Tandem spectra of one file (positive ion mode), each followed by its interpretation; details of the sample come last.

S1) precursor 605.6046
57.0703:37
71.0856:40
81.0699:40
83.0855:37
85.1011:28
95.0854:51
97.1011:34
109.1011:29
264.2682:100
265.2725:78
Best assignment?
A weak lead: Cer 40:1;O2, C40H79NO3, [M+H-H2O]+. The selected precursor is its M+1 isotope peak. Confidence 0.60. The spectrum may be mixed. Observed at 1330 s. Collision energy 27.5.

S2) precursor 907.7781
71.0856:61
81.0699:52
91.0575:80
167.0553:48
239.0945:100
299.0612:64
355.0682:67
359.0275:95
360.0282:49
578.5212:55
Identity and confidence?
Low-mass fragments fit 81.0699 C6H9+, 71.0856 C5H11+. No confident formula. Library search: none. The spectrum may be mixed. Observed at 1328 s. Collision energy 27.5.

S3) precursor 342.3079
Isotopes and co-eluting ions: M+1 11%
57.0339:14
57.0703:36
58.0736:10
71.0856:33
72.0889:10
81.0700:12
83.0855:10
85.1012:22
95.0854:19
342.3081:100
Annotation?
Low-mass fragments fit 95.0854 C7H11+, 85.1012 C6H13+, 83.0855 C6H11+, 81.0700 C6H9+, 71.0856 C5H11+, 57.0703 C4H9+, 57.0339 C3H5O+. No confident formula. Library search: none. Observed at 1326 s. Collision energy 27.5.

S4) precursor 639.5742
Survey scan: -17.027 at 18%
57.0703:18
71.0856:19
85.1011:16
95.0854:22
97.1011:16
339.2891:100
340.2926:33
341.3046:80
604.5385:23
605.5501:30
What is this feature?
Tentative composition C39H76NO5+. Observed at 1334 s. Collision energy 27.5.

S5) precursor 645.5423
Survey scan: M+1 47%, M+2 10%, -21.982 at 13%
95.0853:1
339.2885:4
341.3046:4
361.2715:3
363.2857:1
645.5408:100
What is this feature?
Tentative composition C39H74NaO5+. Observed at 1326 s. Collision energy 27.5.
Annotated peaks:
  95.0853 C7H11+
  339.2885 C21H39O3+
  341.3046 C21H41O3+
  361.2715 C21H38NaO3+
  363.2857 C21H40NaO3+
  645.5408 C39H74NaO5+ (precursor)

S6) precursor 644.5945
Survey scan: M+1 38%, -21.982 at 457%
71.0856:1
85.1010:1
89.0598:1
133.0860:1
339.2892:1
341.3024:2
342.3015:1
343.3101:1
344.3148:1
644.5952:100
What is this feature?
Ion formula C40H79NNaO3+; adduct and structure open. Likely class: Sphingolipids. Another ion of the same compound would help confirm this. Confidence 0.98. Observed at 1331 s. Collision energy 27.5.
Annotated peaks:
  71.0856 C5H11+
  85.1010 C6H13+
  339.2892 C21H39O3+
  344.3148 C20H42NO3+
  644.5952 C40H79NNaO3+ (precursor)

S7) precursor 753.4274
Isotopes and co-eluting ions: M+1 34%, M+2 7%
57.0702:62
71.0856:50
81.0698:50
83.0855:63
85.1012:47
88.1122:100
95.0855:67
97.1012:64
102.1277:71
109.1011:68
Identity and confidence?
Low-mass fragments fit 109.1011 C8H13+, 102.1277 C6H16N+, 97.1012 C7H13+, 95.0855 C7H11+, 88.1122 C5H14N+, 85.1012 C6H13+, 83.0855 C6H11+, 81.0698 C6H9+, 71.0856 C5H11+, 57.0702 C4H9+. No confident formula. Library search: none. Observed at 1327 s. Collision energy 27.5.

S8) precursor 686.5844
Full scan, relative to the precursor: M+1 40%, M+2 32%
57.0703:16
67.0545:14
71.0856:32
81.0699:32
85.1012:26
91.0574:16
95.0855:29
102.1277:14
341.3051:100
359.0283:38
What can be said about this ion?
Probably Cer 42:2;O2, C42H81NO3, as [M+K]+. Another ion of the same compound would help confirm this. Confidence 0.80. Observed at 1331 s. Collision energy 27.5.
Annotated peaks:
  57.0703 C4H9+
  67.0545 C5H7+
  71.0856 C5H11+
  81.0699 C6H9+
  85.1012 C6H13+
  95.0855 C7H11+
  102.1277 C6H16N+
  341.3051 C21H41O3+

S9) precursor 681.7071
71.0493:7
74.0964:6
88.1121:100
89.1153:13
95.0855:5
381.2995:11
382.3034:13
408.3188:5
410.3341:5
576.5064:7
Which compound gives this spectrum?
Low-mass fragments fit 95.0855 C7H11+, 88.1121 C5H14N+, 74.0964 C4H12N+, 71.0493 C4H7O+. No confident formula. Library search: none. The spectrum may be mixed. Observed at 1320 s. Collision energy 27.5.

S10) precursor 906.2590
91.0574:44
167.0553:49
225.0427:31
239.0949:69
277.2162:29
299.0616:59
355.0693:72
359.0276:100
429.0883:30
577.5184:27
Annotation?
Reads as siloxane background ion. A better scan would help confirm this. Confidence 0.93. The spectrum may be mixed. Observed at 1324 s. Collision energy 27.5.

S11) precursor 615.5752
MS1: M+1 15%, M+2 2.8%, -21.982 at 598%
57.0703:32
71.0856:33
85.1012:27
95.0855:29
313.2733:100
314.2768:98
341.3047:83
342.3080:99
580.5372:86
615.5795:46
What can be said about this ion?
Ion formula C37H76NO5+; adduct and structure open. Likely class: Glycerolipids. The selected precursor is its M+1 isotope peak. Confidence 0.98. Observed at 1325 s. Collision energy 27.5.

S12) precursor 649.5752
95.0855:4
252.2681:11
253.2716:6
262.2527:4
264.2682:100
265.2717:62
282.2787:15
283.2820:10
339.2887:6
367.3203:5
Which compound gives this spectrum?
Tentative composition C41H77O5+. Another ion of the same compound would help confirm this. Some main peaks are unassigned, so the spectrum may be mixed. The spectrum may be mixed. Observed at 1327 s. Collision energy 27.5.

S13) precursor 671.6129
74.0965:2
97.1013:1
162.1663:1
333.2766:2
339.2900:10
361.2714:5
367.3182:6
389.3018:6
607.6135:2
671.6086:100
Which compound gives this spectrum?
Low-mass fragments fit 97.1013 C7H13+, 74.0965 C4H12N+. No confident formula. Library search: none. The spectrum may be mixed. Observed at 1328 s. Collision energy 27.5.

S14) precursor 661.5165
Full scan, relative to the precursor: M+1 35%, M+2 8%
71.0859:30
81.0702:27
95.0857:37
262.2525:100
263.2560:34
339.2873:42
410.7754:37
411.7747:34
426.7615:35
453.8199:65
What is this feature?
Ion formula C39H74KO5+; adduct and structure open. Another ion of the same compound would help confirm this. Some main peaks are unassigned, so the spectrum may be mixed. Observed at 1325 s. Collision energy 27.5.

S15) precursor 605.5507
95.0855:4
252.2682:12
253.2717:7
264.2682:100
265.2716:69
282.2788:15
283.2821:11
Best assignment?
Ion formula C39H73O4+; adduct and structure open. A better scan would help confirm this. Some main peaks are unassigned, so the spectrum may be mixed. The spectrum may be mixed. Observed at 1334 s. Collision energy 27.5.

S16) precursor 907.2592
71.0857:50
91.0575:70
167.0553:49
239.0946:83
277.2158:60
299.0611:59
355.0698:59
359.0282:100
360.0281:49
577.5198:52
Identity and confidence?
Reads as siloxane background ion. A better scan would help confirm this. Confidence 0.93. The spectrum may be mixed. Observed at 1324 s. Collision energy 27.5.

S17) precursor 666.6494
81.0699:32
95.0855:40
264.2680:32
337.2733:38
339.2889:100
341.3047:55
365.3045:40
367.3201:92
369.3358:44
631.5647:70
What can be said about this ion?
Low-mass fragments fit 95.0855 C7H11+, 81.0699 C6H9+. No confident formula. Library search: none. The spectrum may be mixed. Observed at 1333 s. Collision energy 27.5.

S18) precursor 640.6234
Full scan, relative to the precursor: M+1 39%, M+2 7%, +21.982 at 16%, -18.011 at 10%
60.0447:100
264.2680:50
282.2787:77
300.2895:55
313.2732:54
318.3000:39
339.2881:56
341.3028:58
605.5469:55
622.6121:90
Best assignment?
C40H82NO4+; most likely C40H81NO4 as [M+H]+. No structure assigned. Confidence 0.93. Observed at 1321 s. Collision energy 27.5.
Annotated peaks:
  60.0447 C2H6NO+
  264.2680 C18H34N+
  282.2787 C18H36NO+
  300.2895 C18H38NO2+
  313.2732 C19H37O3+
  318.3000 C18H40NO3+
  339.2881 C21H39O3+
  622.6121 C40H80NO3+ (H2O lost)

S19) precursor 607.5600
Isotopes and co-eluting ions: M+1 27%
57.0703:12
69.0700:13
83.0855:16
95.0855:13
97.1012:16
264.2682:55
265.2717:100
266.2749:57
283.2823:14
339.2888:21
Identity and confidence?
Low-mass fragments fit 97.1012 C7H13+, 95.0855 C7H11+, 83.0855 C6H11+, 69.0700 C5H9+, 57.0703 C4H9+. No confident formula. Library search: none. Observed at 1334 s. Collision energy 27.5.

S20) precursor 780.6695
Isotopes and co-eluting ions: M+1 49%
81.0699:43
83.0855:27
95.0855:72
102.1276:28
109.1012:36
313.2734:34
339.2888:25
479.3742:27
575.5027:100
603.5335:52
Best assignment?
Tentative composition C47H90NO7+. The call may need more than this one scan. Confidence 0.77. Observed at 1333 s. Collision energy 27.5.
Annotated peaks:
  81.0699 C6H9+
  83.0855 C6H11+
  95.0855 C7H11+
  109.1012 C8H13+
  313.2734 C19H37O3+
  339.2888 C21H39O3+
  479.3742 C29H51O5+
  575.5027 C37H67O4+
  603.5335 C39H71O4+ (C8H19NO3 lost)

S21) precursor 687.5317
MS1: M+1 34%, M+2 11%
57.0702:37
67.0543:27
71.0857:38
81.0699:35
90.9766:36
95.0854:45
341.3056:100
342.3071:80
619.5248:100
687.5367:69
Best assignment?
Low-mass fragments fit 95.0854 C7H11+, 81.0699 C6H9+, 71.0857 C5H11+, 67.0543 C5H7+, 57.0702 C4H9+. No confident formula. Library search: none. Observed at 1325 s. Collision energy 27.5.

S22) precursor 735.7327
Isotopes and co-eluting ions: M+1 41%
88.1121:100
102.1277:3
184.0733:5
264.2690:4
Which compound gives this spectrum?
Tentative formulas, best first: C47H95N2O3+ 0.57. The first would be C47H94N2O3 as [M+H]+. Under C47H95N2O3+: assigned ions: 264.2690 C18H34N+, 88.1121 C5H14N+. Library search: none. Observed at 1333 s. Collision energy 27.5.

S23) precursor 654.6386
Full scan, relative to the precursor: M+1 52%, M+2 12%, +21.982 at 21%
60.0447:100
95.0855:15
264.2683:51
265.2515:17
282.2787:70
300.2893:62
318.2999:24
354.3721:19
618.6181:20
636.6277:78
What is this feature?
A weak lead: Cer 41:0;O3, C41H83NO4, [M+H]+. Confidence 0.57. Observed at 1332 s. Collision energy 27.5.
Annotated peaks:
  60.0447 C2H6NO+
  95.0855 C7H11+
  264.2683 C18H34N+
  265.2515 C18H33O+
  282.2787 C18H36NO+
  300.2893 C18H38NO2+
  318.2999 C18H40NO3+
  354.3721 C23H48NO+
  618.6181 C41H80NO2+ (2 H2O lost)
  636.6277 C41H82NO3+ (H2O lost)

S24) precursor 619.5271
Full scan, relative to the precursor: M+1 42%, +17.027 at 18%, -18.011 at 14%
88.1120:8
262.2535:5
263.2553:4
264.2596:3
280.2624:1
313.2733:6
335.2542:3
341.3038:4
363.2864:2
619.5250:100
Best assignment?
Ion formula C37H72NaO5+; adduct and structure open. Another ion of the same compound would help confirm this. Observed at 1325 s. Collision energy 27.5.

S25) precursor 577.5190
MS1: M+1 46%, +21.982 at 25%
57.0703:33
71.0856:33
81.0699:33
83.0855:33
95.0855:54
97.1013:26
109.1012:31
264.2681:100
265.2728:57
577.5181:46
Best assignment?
Tentative composition C37H69O4+. Confidence 0.77. Observed at 1322 s. Collision energy 27.5.
Annotated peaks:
  57.0703 C4H9+
  71.0856 C5H11+
  81.0699 C6H9+
  83.0855 C6H11+
  95.0855 C7H11+
  97.1013 C7H13+
  109.1012 C8H13+
  577.5181 C37H69O4+ (precursor)

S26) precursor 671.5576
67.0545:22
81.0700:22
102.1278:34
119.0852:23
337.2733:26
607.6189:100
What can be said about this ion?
Ion formula C41H76NaO5+; adduct and structure open. A better scan would help confirm this. The spectrum may be mixed. Observed at 1334 s. Collision energy 27.5.

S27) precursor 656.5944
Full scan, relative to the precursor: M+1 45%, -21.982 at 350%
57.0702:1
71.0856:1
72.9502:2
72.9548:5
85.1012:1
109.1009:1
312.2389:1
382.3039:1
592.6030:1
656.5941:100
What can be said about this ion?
Ion formula C41H79NNaO3+; adduct and structure open. Another ion of the same compound would help confirm this. Observed at 1320 s. Collision energy 27.5.

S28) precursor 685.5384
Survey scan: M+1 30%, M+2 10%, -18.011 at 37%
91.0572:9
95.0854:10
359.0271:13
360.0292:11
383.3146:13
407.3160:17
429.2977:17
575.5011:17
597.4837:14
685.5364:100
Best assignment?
Tentative composition C41H74NaO6+. Observed at 1322 s. Collision energy 27.5.
Annotated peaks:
  95.0854 C7H11+
  383.3146 C23H43O4+
  407.3160 C25H43O4+
  429.2977 C25H42NaO4+
  597.4837 C37H66NaO4+ (C4H8O2 lost)
  685.5364 C41H74NaO6+ (precursor)

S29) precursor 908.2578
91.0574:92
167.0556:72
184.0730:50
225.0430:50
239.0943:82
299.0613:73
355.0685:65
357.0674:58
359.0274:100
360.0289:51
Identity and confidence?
No confident formula. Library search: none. The spectrum may be mixed. Observed at 1324 s. Collision energy 27.5.

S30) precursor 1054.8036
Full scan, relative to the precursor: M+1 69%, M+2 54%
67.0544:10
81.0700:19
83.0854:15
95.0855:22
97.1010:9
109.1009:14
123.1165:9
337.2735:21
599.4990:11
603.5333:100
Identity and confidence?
Low-mass fragments fit 123.1165 C9H15+, 109.1009 C8H13+, 97.1010 C7H13+, 95.0855 C7H11+, 83.0854 C6H11+, 81.0700 C6H9+, 67.0544 C5H7+. No confident formula. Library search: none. Observed at 1330 s. Collision energy 27.5.

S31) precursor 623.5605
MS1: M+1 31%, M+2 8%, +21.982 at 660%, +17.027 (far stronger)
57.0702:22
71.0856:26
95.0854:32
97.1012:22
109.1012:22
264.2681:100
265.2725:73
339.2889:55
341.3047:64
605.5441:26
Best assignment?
Ion formula C39H75O5+; adduct and structure open. Likely class: Glycerolipids. Confidence 1.00. Observed at 1326 s. Collision energy 27.5.
Annotated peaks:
  57.0702 C4H9+
  71.0856 C5H11+
  95.0854 C7H11+
  97.1012 C7H13+
  109.1012 C8H13+
  339.2889 C21H39O3+
  341.3047 C21H41O3+

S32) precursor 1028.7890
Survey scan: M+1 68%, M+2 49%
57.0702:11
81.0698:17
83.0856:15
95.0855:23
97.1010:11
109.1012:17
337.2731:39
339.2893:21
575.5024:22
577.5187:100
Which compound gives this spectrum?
Low-mass fragments fit 109.1012 C8H13+, 97.1010 C7H13+, 95.0855 C7H11+, 83.0856 C6H11+, 81.0698 C6H9+, 57.0702 C4H9+. No confident formula. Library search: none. Observed at 1321 s. Collision energy 27.5.

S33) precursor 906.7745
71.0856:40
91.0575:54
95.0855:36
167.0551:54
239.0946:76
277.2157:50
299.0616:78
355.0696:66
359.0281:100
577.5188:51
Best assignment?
Tentative composition C55H104NO8+. The call may need more than this one scan. Confidence 0.64. The spectrum may be mixed. Observed at 1327 s. Collision energy 27.5.
Annotated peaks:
  71.0856 C5H11+
  95.0855 C7H11+
  167.0551 C5H11O6+
  239.0946 C15H13NO2+•
  277.2157 C18H29O2+
  577.5188 C37H69O4+

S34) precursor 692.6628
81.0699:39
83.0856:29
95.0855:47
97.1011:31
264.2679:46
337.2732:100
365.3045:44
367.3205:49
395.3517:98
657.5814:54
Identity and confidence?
Low-mass fragments fit 97.1011 C7H13+, 95.0855 C7H11+, 83.0856 C6H11+, 81.0699 C6H9+. No confident formula. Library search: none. The spectrum may be mixed. Observed at 1332 s. Collision energy 27.5.

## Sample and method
Instrument: Thermo Q Exactive Orbitrap
Study design: Heart lipidomics of wild type and CHCHD10 S55L heterozygous knock-in mice fed a control or high fat diet from in utero until 75 days. The study tests how high fat diet alters the heart lipid profile in mutant versus wild type mice.
This injection: run type: pooled QC; method: positive mode; treatment: High Fat Diet; material: Heart; sample source: Heart
Data set: Effect of high fat diet on heart lipidome in CHCHD10 mutant mice
Accession: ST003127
